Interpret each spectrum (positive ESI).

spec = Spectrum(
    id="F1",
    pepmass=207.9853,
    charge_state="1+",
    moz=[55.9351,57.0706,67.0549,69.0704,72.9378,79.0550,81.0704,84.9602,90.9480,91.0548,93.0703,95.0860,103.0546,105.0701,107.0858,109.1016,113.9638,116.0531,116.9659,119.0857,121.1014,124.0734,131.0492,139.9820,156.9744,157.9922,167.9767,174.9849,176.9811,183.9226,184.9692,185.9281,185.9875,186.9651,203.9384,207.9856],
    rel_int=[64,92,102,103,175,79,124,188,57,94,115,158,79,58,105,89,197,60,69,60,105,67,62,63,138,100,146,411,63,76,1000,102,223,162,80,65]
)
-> Reads as inorganic or metal-containing ion. A better scan would help confirm this. It comes off at 415 s.

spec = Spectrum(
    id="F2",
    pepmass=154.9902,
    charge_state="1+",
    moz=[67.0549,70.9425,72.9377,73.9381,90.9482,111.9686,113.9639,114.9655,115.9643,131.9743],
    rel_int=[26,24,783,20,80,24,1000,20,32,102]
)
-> Reads as inorganic or metal-containing ion. It comes off at 416 s.

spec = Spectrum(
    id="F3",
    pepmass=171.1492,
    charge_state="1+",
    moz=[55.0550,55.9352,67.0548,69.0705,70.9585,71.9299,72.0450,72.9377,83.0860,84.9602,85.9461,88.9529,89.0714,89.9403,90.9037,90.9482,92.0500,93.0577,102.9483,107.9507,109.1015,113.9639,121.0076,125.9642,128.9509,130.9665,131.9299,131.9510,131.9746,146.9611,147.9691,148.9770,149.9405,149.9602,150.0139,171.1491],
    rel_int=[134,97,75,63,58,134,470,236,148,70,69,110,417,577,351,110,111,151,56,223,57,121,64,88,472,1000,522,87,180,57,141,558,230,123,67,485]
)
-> Ion formula probably C9H19N2O+. The call may need more than this one scan. Much of the strong signal is not assigned to this ion. It comes off at 416 s.

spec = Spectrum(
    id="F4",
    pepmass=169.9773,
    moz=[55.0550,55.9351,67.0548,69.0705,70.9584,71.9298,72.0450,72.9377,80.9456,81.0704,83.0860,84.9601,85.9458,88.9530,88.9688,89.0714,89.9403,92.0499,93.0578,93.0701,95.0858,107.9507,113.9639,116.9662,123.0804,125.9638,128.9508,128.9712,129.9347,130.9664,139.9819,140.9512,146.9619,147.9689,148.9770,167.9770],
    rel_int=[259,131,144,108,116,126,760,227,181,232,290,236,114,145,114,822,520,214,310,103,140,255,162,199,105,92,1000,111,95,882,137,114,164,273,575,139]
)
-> Reads as inorganic or metal-containing ion. It comes off at 416 s.

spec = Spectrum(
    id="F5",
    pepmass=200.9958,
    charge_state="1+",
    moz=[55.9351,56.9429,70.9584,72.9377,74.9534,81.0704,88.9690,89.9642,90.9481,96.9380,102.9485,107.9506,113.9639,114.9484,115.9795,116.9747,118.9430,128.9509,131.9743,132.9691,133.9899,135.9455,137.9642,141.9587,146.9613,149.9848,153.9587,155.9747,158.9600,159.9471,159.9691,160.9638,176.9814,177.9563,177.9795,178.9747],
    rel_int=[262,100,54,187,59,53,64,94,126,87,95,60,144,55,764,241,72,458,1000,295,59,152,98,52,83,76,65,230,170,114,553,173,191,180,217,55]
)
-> Reads as inorganic or metal-containing ion. It comes off at 417 s.

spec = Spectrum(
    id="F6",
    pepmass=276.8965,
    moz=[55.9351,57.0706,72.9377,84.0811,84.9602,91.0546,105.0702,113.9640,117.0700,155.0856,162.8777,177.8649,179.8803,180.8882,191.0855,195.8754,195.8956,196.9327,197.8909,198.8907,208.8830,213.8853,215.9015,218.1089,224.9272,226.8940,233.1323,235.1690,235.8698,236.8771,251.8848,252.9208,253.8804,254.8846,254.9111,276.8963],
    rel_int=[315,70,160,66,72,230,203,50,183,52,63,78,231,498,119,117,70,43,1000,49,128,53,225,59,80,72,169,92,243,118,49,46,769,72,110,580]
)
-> Reads as inorganic or metal-containing ion. It comes off at 417 s.

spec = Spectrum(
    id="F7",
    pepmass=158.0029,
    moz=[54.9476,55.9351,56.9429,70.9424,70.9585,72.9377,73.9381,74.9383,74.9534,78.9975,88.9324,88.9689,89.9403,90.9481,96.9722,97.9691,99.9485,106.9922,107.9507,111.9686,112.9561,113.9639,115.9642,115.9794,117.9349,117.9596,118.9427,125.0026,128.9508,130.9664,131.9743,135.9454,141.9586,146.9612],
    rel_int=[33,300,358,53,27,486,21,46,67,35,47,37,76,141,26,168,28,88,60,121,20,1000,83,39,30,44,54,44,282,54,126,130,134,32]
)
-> Reads as inorganic or metal-containing ion. It comes off at 417 s.

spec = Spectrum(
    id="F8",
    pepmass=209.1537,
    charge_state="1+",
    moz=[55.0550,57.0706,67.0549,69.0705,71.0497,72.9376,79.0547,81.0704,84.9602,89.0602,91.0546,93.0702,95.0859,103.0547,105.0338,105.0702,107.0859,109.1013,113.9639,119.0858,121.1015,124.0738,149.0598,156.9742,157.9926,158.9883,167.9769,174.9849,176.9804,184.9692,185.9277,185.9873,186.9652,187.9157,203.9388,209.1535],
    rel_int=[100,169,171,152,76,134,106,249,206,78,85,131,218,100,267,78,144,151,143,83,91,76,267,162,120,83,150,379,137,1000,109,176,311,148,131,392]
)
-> Ion formula probably C13H21O2+. This ion alone may not settle the call. Much of the strong signal is not assigned to this ion. It comes off at 417 s.

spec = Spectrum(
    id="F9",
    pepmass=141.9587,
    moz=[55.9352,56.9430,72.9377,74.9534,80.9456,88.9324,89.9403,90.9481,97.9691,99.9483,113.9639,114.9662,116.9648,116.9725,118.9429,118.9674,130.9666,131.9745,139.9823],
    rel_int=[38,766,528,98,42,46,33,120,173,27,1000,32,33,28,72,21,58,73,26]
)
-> Reads as inorganic or metal-containing ion. It comes off at 417 s.

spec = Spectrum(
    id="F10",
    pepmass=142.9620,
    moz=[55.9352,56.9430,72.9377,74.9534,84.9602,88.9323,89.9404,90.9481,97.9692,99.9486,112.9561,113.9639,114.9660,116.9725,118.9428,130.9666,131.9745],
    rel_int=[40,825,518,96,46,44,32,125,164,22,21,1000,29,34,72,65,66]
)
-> Reads as inorganic or metal-containing ion. It comes off at 418 s.

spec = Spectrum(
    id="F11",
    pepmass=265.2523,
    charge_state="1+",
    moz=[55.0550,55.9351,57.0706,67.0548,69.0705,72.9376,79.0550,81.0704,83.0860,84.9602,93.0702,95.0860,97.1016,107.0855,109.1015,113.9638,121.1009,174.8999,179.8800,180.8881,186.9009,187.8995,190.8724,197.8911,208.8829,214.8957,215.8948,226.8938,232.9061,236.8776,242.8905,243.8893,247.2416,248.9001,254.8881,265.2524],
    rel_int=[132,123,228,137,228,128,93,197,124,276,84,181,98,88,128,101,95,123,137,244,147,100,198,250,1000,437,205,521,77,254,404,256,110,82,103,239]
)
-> Ion formula C18H33O+; adduct and structure open. A better scan would help confirm this. Much of the strong signal is not assigned to this ion. It comes off at 418 s.

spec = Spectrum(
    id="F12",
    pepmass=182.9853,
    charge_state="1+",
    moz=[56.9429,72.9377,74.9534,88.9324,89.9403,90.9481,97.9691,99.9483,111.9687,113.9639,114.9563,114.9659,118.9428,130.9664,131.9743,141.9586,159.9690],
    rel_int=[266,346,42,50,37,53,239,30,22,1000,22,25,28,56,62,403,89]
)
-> Reads as inorganic or metal-containing ion. It comes off at 419 s.

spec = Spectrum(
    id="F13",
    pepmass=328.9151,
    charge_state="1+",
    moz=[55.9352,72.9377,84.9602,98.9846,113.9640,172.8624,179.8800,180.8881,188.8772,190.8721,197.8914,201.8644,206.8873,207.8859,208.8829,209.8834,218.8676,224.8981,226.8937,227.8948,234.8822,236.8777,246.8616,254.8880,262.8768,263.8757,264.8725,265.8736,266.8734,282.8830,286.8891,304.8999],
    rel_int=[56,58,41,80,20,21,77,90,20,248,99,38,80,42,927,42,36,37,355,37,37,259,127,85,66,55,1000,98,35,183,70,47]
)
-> Reads as inorganic or metal-containing ion. It comes off at 420 s.

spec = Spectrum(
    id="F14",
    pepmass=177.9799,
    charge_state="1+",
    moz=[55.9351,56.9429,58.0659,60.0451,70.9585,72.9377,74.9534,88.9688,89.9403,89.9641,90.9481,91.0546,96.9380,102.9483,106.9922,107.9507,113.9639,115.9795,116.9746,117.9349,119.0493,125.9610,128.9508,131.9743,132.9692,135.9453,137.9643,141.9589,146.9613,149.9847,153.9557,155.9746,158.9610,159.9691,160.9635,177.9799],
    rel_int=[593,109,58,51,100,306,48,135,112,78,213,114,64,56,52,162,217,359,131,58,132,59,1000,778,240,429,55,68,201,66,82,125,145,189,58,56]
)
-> Reads as inorganic or metal-containing ion. It comes off at 420 s.

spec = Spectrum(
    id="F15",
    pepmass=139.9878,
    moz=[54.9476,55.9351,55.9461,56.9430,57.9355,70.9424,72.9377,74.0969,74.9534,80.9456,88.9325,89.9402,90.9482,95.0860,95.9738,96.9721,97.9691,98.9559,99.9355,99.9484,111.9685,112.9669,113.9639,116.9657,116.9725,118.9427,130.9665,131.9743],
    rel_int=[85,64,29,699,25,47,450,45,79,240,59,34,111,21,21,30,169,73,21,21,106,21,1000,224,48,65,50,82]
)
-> Reads as inorganic or metal-containing ion. It comes off at 420 s.

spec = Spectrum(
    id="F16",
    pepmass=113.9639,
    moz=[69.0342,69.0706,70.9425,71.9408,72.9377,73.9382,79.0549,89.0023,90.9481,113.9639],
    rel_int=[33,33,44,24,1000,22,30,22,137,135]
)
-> Reads as inorganic or metal-containing ion. It comes off at 421 s.

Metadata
Source: Mus musculus
MS platform: Q Exactive
Run details: method: C8 column, positive mode, Q Exactive; run type: standard
Dataset: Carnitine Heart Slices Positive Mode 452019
